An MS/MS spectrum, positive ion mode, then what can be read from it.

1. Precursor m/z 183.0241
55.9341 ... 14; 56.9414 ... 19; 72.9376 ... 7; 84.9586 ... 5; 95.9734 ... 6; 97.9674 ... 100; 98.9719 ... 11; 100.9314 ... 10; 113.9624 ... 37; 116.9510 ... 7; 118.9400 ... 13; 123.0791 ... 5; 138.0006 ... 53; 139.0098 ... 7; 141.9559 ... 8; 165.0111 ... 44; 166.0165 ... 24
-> Reads as inorganic or metal-containing ion. tR 99 s.

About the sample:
Source: Homo sapiens
Mass spectrometer: maXis
Preparation in this study: Stool extracted overnight at 4 C in 70% methanol with sulfamethoxazole standard, diluted 1:4; Kinetex C18 UPLC, Bruker maxis qTOF, positive mode, data-dependent MS2.
Material: feces
Clinical group: Crohn's disease
Project: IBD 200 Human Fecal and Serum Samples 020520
Keywords: human, fecal, IBD
